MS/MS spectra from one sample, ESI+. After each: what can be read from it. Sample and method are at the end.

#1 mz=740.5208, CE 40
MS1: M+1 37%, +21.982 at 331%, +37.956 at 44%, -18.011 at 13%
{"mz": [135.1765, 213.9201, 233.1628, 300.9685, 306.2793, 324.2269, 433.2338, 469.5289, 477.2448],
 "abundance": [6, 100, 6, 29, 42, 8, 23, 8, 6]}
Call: Best ion formula, uncertain: C41H75NO8P+. A better scan would help confirm this. Elutes at 7.4 min.

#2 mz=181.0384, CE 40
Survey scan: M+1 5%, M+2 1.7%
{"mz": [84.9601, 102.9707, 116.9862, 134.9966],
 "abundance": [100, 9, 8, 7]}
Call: Reads as inorganic or metal-containing ion. Estimated probability 0.80. Elutes at 7.4 min.

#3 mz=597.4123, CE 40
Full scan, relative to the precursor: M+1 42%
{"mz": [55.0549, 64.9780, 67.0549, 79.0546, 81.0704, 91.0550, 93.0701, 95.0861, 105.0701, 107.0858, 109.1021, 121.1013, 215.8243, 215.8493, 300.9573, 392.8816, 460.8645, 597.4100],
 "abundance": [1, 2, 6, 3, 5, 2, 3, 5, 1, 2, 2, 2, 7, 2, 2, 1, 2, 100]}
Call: Small ions: 121.1013 C9H13+, 109.1021 C8H13+, 107.0858 C8H11+, 105.0701 C8H9+, 95.0861 C7H11+, 93.0701 C7H9+, 91.0550 C7H7+, 81.0704 C6H9+, 79.0546 C6H7+, 67.0549 C5H7+, 55.0549 C4H7+. Possible markers: 91.0550 (benzyl or tropylium). Elutes at 7.4 min.

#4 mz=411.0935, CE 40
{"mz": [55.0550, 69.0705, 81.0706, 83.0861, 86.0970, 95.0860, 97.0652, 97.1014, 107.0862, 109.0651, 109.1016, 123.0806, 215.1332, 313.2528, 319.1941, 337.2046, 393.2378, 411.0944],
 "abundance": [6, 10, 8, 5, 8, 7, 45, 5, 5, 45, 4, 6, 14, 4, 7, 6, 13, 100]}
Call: Small ions: 109.1016 C8H13+, 109.0651 C7H9O+, 107.0862 C8H11+, 97.1014 C7H13+, 97.0652 C6H9O+, 95.0860 C7H11+, 86.0970 C5H12N+, 83.0861 C6H11+, 81.0706 C6H9+, 69.0705 C5H9+, 55.0550 C4H7+. Possible markers: 86.0970 (leucine or isoleucine immonium). The spectrum may be mixed. Elutes at 7.4 min.

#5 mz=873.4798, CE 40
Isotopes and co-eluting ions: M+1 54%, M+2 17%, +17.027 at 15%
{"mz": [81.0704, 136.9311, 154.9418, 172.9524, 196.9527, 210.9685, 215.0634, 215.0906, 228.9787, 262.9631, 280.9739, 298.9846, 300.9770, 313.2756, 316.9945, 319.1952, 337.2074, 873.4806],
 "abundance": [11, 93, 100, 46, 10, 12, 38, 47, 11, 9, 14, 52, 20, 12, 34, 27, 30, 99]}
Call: Small ions: 81.0704 C6H9+. Elutes at 7.4 min.

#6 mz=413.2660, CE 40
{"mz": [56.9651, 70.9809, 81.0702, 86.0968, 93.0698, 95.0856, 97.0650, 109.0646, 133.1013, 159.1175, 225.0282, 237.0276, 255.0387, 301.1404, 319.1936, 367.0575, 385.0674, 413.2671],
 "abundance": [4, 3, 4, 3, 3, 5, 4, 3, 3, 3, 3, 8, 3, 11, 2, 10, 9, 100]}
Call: Small ions: 159.1175 C12H15+, 133.1013 C10H13+, 97.0650 C6H9O+, 95.0856 C7H11+, 93.0698 C7H9+, 86.0968 C5H12N+, 81.0702 C6H9+. Possible markers: 86.0968 (leucine or isoleucine immonium). The spectrum may be mixed. Elutes at 7.4 min.

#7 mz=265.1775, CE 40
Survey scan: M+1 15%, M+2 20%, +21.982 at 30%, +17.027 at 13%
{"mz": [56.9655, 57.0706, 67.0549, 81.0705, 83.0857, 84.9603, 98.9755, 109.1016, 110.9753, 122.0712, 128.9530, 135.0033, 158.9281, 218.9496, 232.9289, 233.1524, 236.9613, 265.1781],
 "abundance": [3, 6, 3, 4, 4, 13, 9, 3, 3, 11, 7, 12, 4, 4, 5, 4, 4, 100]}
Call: Best ion formula, uncertain: C14H26NaO3+. Elutes at 7.4 min.

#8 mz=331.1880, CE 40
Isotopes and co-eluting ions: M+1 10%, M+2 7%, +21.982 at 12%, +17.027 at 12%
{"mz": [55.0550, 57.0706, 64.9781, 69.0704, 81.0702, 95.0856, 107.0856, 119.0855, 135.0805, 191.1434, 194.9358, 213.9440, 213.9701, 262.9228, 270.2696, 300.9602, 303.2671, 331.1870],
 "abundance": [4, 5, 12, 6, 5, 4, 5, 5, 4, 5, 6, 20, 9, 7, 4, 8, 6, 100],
 "label": ["C4H7+", "C4H9+", "", "C5H9+", "C6H9+", "C7H11+", "C8H11+", "C9H11+", "C9H11O+", "C13H19O+", "", "", "", "", "", "", "", "C18H28NaO4+ (precursor)"]}
Call: C18H28NaO4+; most likely C18H28O4 as [M+Na]+. No structure assigned. Estimated probability 0.77. Elutes at 7.4 min.

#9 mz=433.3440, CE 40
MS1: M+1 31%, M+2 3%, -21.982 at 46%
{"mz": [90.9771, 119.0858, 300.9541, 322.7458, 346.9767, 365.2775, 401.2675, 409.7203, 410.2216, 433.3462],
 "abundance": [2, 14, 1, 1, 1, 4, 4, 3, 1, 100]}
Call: Composition C29H46NaO+; not identified further. Another ion of the same compound would help confirm this. Elutes at 7.4 min.

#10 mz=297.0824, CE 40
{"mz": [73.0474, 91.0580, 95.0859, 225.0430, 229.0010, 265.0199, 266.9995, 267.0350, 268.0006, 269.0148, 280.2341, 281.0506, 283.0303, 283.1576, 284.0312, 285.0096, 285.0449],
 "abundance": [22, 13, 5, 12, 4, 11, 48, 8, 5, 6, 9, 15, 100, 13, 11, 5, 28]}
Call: Reads as metal adduct ion. A better scan would help confirm this. Estimated probability 0.78. The spectrum may be mixed. Elutes at 7.4 min.

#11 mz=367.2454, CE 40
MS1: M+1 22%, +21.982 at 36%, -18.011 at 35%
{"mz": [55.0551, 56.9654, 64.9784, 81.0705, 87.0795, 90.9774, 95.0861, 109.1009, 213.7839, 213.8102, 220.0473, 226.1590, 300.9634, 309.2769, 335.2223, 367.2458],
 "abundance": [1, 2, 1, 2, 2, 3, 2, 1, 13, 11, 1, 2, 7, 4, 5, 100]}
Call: Best ion formula, uncertain: C19H36NaO5+. Another ion of the same compound would help confirm this. Elutes at 7.4 min.

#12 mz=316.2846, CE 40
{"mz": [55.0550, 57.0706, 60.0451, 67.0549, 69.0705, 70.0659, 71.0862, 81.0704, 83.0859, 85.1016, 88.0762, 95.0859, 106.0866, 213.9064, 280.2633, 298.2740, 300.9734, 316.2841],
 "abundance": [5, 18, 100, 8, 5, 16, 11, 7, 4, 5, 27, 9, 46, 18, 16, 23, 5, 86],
 "label": ["C4H7+", "C4H9+", "C2H6NO+", "C5H7+", "C5H9+", "C4H8N+", "C5H11+", "C6H9+", "C6H11+", "C6H13+", "C4H10NO+", "C7H11+", "C4H12NO2+", "", "C18H34NO+", "C18H36NO2+", "", "C18H38NO3+ (precursor)"]}
Call: C18H38NO3+; most likely C18H37NO3 as [M+H]+. No structure assigned. Estimated probability 0.83. The spectrum may be mixed. Elutes at 7.4 min.
Candidates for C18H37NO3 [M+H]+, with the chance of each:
  2-(hydroxymethyl)-5-tridecylpyrrolidine-3,4-diol, CCCCCCCCCCCCCC1NC(CO)C(O)C1O, p=10%
  not listed, p=90%

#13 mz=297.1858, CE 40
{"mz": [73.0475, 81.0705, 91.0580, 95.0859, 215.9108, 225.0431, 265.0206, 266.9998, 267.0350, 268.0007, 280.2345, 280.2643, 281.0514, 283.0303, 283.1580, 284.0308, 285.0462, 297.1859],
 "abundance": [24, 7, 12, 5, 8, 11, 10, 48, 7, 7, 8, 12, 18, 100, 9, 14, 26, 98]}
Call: Small ions: 95.0859 C7H11+, 81.0705 C6H9+. The spectrum may be mixed. Elutes at 7.4 min.

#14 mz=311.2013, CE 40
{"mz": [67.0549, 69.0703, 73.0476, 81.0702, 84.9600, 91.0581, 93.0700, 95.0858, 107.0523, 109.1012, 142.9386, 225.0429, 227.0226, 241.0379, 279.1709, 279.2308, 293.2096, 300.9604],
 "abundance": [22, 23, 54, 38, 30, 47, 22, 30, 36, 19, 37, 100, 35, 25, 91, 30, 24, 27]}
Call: Best ion formula, uncertain: C21H27O2+. The call may need more than this one scan. The spectrum may be mixed. Elutes at 7.4 min.

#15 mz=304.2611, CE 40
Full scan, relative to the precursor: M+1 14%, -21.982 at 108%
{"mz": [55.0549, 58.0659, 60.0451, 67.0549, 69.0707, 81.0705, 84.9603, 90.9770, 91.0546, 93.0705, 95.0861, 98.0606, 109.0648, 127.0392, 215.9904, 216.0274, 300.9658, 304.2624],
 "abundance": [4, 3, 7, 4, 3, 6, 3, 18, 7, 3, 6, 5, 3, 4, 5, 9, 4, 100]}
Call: Composition C18H35NNaO+; not identified further. Another ion of the same compound would help confirm this. Elutes at 7.4 min.

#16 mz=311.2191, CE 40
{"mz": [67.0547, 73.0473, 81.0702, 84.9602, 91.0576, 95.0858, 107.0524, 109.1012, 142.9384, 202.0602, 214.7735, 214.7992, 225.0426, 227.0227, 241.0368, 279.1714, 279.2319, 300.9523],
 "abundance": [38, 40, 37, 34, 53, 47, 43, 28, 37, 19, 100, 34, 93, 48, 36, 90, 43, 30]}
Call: Small ions: 109.1012 C8H13+, 95.0858 C7H11+, 81.0702 C6H9+, 67.0547 C5H7+. The spectrum may be mixed. Elutes at 7.4 min.

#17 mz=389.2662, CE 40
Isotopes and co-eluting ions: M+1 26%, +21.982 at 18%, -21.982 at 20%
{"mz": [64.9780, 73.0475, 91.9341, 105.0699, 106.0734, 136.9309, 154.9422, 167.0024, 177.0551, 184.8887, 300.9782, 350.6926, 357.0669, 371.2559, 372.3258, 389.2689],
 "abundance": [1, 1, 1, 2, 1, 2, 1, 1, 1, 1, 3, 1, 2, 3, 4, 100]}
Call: Precursor loses H2O to 371.2559. Small ions: 105.0699 C8H9+. Elutes at 7.4 min.

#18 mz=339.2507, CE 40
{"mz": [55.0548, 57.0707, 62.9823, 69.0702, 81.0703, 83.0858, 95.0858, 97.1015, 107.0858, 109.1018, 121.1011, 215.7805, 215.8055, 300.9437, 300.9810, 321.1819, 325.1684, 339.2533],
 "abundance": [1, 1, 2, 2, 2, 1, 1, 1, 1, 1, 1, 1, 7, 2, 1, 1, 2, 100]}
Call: Small ions: 121.1011 C9H13+, 109.1018 C8H13+, 107.0858 C8H11+, 97.1015 C7H13+, 95.0858 C7H11+, 83.0858 C6H11+, 81.0703 C6H9+, 69.0702 C5H9+, 57.0707 C4H9+, 55.0548 C4H7+. The spectrum may be mixed. Elutes at 7.4 min.

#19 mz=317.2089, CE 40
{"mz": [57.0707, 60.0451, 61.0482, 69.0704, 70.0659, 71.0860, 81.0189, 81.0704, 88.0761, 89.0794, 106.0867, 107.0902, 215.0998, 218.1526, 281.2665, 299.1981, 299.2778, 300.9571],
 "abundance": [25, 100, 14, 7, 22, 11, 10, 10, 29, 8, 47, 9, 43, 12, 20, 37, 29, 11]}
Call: Precursor loses H2O to 299.1981. Small ions: 106.0867 C4H12NO2+, 88.0761 C4H10NO+, 81.0704 C6H9+, 71.0860 C5H11+, 70.0659 C4H8N+, 69.0704 C5H9+, 60.0451 C2H6NO+, 57.0707 C4H9+. Possible markers: 70.0659 (proline immonium). The spectrum may be mixed. Elutes at 7.4 min.

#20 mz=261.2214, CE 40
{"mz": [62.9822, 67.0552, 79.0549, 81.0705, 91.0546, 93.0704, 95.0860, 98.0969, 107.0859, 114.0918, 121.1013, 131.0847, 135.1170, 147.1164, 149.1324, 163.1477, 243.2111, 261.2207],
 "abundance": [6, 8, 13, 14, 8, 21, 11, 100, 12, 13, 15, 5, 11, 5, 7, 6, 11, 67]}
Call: Composition C18H29O+; not identified further. The spectrum may be mixed. Elutes at 7.4 min.

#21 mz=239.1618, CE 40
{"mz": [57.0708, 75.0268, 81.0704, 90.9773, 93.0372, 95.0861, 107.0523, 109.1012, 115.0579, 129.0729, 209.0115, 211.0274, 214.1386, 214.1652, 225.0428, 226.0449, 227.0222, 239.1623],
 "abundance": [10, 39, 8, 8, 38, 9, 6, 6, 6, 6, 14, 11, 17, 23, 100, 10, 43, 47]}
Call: Best ion formula, uncertain: C12H24NaO3+. The call may need more than this one scan. Some main peaks are unassigned, so the spectrum may be mixed. The spectrum may be mixed. Elutes at 7.4 min.

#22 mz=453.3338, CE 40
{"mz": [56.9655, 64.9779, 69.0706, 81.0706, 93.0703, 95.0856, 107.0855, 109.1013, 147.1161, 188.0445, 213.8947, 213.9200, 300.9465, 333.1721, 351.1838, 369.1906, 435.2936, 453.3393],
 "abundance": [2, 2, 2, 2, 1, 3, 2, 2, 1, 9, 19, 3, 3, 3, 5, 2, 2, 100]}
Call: Small ions: 109.1013 C8H13+, 107.0855 C8H11+, 95.0856 C7H11+, 93.0703 C7H9+, 81.0706 C6H9+, 69.0706 C5H9+. The spectrum may be mixed. Elutes at 7.4 min.

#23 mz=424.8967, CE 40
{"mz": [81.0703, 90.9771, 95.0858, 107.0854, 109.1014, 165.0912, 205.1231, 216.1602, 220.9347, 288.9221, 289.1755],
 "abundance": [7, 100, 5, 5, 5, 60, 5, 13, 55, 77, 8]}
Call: Small ions: 109.1014 C8H13+, 107.0854 C8H11+, 81.0703 C6H9+. The spectrum may be mixed. Elutes at 7.4 min.

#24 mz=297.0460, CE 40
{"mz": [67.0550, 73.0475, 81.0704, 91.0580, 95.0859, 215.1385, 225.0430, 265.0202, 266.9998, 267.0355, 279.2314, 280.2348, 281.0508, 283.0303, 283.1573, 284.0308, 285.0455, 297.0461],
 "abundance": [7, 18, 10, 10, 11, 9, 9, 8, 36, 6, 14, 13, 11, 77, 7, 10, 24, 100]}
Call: Candidate ion formulas, none certain: C13H14ClN2O2S+ 0.63; C12H14N2O3PS+ 0.12. Assuming C13H14ClN2O2S+: main product ions: 283.0303 C12H12ClN2O2S+, 267.0355 C12H12ClN2OS+, 266.9998 C11H8ClN2O2S+, 265.0202 C12H10ClN2OS+, 225.0430 C10H10ClN2O2+, 95.0859 C7H11+, 81.0704 C6H9+, 67.0550 C5H7+. The spectrum may be mixed. Elutes at 7.4 min.

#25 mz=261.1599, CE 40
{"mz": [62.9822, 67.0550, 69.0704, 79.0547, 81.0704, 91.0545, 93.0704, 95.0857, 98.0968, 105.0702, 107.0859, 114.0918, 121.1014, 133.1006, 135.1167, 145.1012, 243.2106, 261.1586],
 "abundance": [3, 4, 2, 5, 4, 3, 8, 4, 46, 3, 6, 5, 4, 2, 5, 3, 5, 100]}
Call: Candidate ion formulas, none certain: C15H21N2O2+ 0.60. Top candidate: [M+H]+ of C15H20N2O2. Assuming C15H21N2O2+: fragments: 145.1012 C11H13+, 135.1167 C10H15+, 133.1006 C10H13+, 121.1014 C9H13+, 114.0918 C6H12NO+, 107.0859 C8H11+, 105.0702 C8H9+, 98.0968 C6H12N+, 95.0857 C7H11+, 93.0704 C7H9+, 91.0545 C7H7+, 81.0704 C6H9+, 79.0547 C6H7+, 69.0704 C5H9+, 67.0550 C5H7+. The spectrum may be mixed. Elutes at 7.4 min.

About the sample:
Organism or sample type: Triticum aestivum
Instrument: Thermo Q Exactive HF-X Orbitrap
This injection: method: positive polarity, C18; strain: Zhengmai 7698; material: grain; extract: 80% methanol; cultivar: ZM7698; chromatography: Reversed phase; Thermo Hypersil GOLD C18 (100 x 2.1mm, 1.9um)
Project: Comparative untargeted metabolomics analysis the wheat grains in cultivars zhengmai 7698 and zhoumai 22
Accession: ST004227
